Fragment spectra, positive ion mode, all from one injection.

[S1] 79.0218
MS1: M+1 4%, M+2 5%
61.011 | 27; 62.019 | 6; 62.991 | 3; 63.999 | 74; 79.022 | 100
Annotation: Tentatively Dimethyl sulfoxide, C[S+](C)[O-] or a related isomer (C2H6OS, [M+H]+). Estimated probability 0.53. RT 98 s. Collision energy 35.
Ranked candidates for C2H6OS [M+H]+: Dimethyl sulfoxide, C[S+](C)[O-] 0.09 | 2-Mercaptoethanol, OCCS 0.04 | other 0.87
Peaks: 61.011: C2H5S+ loss of H2O | 79.022: precursor

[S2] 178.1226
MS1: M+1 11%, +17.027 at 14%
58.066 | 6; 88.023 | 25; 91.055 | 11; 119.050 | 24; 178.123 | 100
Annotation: Ion C11H16NO+, likely [M+H]+ of C11H15NO; structure open. Estimated probability 0.80. RT 20 s. Collision energy 35.
Peaks: 58.066: C3H8N+ loss of C8H8O | 91.055: C7H7+ loss of C4H9NO | 119.050: C8H7O+ loss of C3H9N | 178.123: precursor

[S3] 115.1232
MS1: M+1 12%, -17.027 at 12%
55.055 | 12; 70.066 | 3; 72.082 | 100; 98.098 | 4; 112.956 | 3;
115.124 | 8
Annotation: Ion C6H15N2+, likely [M+H]+ of C6H14N2; structure open. Estimated probability 0.74. RT 62 s. Collision energy 35.
Peaks: 55.055: C4H7+ loss of C2H8N2 | 72.082: C4H10N+ loss of C2H5N | 115.124: precursor

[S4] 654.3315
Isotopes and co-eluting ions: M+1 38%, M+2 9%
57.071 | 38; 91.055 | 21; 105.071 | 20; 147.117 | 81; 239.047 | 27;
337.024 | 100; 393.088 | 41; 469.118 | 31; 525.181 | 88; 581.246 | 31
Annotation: Best ion formula, uncertain: C33H54NO8P2+. Estimated probability 0.59. RT 109 s. Collision energy 35.
Ranked candidates for C33H50O8P2 [M+NH4]+: CC(C)(C)c1ccc(OP2(=O)OCC3(CO2)COP(=O)(Oc2ccc(C(C)(C)C)cc2C(C)(C)C)OC3)c(C(C)(C)C)c1 0.35 | other 0.65
Peaks: 57.071: C4H9+ | 91.055: C7H7+ | 105.071: C8H9+ | 147.117: C11H15+ | 393.088: C15H23O8P2+ | 469.118: C21H27O8P2+ loss of C12H27N | 525.181: C25H35O8P2+ loss of C8H19N | 581.246: C29H43O8P2+ loss of C4H11N

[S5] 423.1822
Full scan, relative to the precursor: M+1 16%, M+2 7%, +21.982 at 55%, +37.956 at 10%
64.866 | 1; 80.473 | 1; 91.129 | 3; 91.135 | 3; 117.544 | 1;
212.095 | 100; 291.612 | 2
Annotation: Composition C14H35N2O8S2+; not identified further. Another ion of the same compound would help confirm this. Estimated probability 0.92. RT 59 s. Collision energy 35.
Peaks: 212.095: C7H18NO4S+

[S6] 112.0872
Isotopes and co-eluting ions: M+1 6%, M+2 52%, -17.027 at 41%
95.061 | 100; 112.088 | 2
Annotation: Ion C5H10N3+, likely [M+H]+ of C5H9N3; structure open. This scan alone may not settle the call. Estimated probability 0.81. RT 75 s. Collision energy 35.
Ranked candidates for C5H9N3 [M+H]+: Histamine, NCCc1c[nH]cn1 0.35 | Betazole, NCCc1ccn[nH]1 0.05 | other 0.60
Peaks: 95.061: C5H7N2+ loss of NH3 | 112.088: precursor

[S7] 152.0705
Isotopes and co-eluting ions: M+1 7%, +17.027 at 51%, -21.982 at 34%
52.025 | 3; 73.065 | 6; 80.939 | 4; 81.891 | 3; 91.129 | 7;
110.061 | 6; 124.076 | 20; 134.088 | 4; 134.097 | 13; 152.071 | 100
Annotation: Best ion formula, uncertain: C8H10NO2+. The call may need more than this one scan. RT 59 s. Collision energy 35.

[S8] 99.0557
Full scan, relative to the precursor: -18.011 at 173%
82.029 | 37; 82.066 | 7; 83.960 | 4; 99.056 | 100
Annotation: Ion C4H7N2O+, likely [M+H]+ of C4H6N2O; structure open. Estimated probability 0.87. RT 15 s. Collision energy 35.
Peaks: 82.029: C4H4NO+ loss of NH3 | 99.056: precursor

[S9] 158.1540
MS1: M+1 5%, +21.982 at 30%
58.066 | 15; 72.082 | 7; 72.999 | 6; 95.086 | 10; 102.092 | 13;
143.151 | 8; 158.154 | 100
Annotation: Ion C9H20NO+, likely [M+H]+ of C9H19NO; structure open. Estimated probability 0.83. RT 87 s. Collision energy 35.
Ranked candidates: 1-(1,1-dimethylpiperidin-1-ium-2-yl)ethanol, CC(O)C1CCCC[N+]1(C)C as [M]+ 0.12 | 2,2,6,6-Tetramethyl-4-piperidinol, CC1(C)CC(O)CC(C)(C)N1 as [M+H]+ 0.04 | other 0.84
Peaks: 58.066: C3H8N+ loss of C6H12O | 72.082: C4H10N+ loss of C5H10O | 95.086: C7H11+ loss of C2H9NO | 102.092: C5H12NO+ loss of C4H8 | 158.154: precursor

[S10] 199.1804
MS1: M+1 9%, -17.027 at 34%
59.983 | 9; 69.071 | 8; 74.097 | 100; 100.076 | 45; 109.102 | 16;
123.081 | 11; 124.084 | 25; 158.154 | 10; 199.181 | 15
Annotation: Ion C11H23N2O+, likely [M+H]+ of C11H22N2O; structure open. Estimated probability 0.85. RT 18 s. Collision energy 35.
Ranked candidates for C11H22N2O [M+H]+: 3-cyclohexyl-1,1-diethylurea, CCN(CC)C(=O)NC1CCCCC1 0.10 | other 0.90
Peaks: 69.071: C5H9+ loss of C6H14N2O | 74.097: C4H12N+ loss of C7H11NO | 100.076: C5H10NO+ loss of C6H13N | 109.102: C8H13+ loss of C3H10N2O | 158.154: C9H20NO+ loss of C2H3N | 199.181: precursor

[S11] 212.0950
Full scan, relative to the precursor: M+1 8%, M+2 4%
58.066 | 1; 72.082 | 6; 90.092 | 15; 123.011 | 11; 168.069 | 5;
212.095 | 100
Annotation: Composition C7H18NO4S+; not identified further. Likely class: Organic sulfonic acids and derivatives. Estimated probability 1.00. RT 64 s. Collision energy 35.
Ranked candidates for C7H17NO4S [M+H]+: C[N+](C)(CCO)CCCS(=O)(=O)[O-] 0.30 | other 0.70
Peaks: 58.066: C3H8N+ loss of C4H10O4S | 72.082: C4H10N+ loss of C3H8O4S | 90.092: C4H12NO+ loss of C3H6O3S | 123.011: C3H7O3S+ loss of C4H11NO | 168.069: C5H14NO3S+ loss of C2H4O | 212.095: precursor

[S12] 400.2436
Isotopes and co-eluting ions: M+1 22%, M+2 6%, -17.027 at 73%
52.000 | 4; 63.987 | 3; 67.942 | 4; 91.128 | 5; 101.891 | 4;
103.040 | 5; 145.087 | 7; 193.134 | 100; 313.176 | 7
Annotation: Formula candidates: C19H34N3O6+ (63% of fragment height). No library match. RT 27 s. Collision energy 35.

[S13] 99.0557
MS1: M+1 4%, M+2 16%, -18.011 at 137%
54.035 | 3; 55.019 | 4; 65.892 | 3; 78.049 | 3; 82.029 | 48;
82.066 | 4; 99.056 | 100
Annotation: Ion C4H7N2O+, likely [M+H]+ of C4H6N2O; structure open. Estimated probability 0.87. RT 66 s. Collision energy 35.
Peaks: 54.035: C3H4N+ loss of CH3NO | 55.019: C3H3O+ loss of CH4N2 | 82.029: C4H4NO+ loss of NH3 | 99.056: precursor

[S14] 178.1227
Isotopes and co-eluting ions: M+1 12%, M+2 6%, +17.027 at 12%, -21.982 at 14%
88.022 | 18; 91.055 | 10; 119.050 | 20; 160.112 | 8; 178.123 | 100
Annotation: [M+H]+ of C11H15NO; best candidate, uncertain: Mephedrone, CNC(C)C(=O)c1ccc(C)cc1. Estimated probability 0.60. RT 45 s. Collision energy 35.
Ranked candidates for C11H15NO [M+H]+: Mephedrone, CNC(C)C(=O)c1ccc(C)cc1 0.60 | other 0.40
Peaks: 91.055: C7H7+ loss of C4H9NO | 119.050: C8H7O+ loss of C3H9N | 160.112: C11H14N+ loss of H2O | 178.123: precursor

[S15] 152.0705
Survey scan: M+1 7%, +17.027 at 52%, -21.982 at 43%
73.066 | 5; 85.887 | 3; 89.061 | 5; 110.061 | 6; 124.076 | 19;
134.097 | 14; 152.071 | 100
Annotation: Composition C8H10NO2+; not identified further. RT 15 s. Collision energy 35.

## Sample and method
Organism or sample type: Mus musculus
Instrument: Thermo Q Exactive Orbitrap
Sample: treatment: IL-2 and IL-15 stimulation; material: primary NK cells from spleen
Study: Primary human and mouse NK cell metabolomics
Repository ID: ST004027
